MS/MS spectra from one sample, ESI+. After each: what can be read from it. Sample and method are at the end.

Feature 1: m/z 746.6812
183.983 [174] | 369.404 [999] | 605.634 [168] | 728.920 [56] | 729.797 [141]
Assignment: Tentative composition C51H88NO2+. A better scan would help confirm this. Much of the strong signal is not assigned to this ion. tR 4420 s.

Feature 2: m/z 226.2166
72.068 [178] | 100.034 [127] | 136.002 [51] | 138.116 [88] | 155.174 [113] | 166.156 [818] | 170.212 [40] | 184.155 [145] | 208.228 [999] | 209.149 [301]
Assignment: Tentative composition C14H28NO+. A better scan would help confirm this. Much of the strong signal is not assigned to this ion. tR 4422 s.

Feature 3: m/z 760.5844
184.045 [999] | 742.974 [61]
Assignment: Tentative composition C42H83NO8P+. tR 4424 s.

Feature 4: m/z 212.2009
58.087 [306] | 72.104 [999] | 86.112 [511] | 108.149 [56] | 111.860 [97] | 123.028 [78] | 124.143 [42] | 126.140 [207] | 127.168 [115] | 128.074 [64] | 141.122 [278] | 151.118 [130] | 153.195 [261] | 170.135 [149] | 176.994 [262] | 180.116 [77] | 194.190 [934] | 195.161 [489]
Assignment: Tentative composition C13H26NO+. Much of the strong signal is not assigned to this ion. tR 4426 s.

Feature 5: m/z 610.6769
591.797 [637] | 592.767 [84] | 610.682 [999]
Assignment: Likely inorganic or metal-containing ion. A better scan would help confirm this. tR 4429 s.

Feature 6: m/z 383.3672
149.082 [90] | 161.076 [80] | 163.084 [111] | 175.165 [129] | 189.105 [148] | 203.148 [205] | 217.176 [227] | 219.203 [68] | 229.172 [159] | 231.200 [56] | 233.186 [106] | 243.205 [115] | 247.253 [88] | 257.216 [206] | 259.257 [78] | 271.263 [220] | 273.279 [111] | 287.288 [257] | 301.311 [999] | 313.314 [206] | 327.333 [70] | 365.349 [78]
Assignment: Ion formula C28H47+; adduct and structure open. A better scan would help confirm this. Much of the strong signal is not assigned to this ion. tR 4431 s.

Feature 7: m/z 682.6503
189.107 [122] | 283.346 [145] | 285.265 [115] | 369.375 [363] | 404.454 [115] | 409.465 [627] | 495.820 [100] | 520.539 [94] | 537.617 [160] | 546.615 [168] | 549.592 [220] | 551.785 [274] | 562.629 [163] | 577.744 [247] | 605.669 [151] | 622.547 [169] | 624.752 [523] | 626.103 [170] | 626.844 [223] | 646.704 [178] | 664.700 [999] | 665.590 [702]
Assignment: Tentative composition C46H84NO2+. A better scan would help confirm this. tR 4440 s.

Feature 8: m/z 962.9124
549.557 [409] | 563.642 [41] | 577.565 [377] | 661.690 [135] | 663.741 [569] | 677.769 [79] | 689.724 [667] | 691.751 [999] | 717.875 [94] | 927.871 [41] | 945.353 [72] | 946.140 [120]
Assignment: Tentative composition C61H120NO6+. tR 4441 s.

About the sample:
Sample origin: Homo sapiens
Mass spectrometer: LTQ Orbitrap Velos
Time: 36 h
Treatment: mock infection (no virus)
Material: primary lung fibroblasts
Method: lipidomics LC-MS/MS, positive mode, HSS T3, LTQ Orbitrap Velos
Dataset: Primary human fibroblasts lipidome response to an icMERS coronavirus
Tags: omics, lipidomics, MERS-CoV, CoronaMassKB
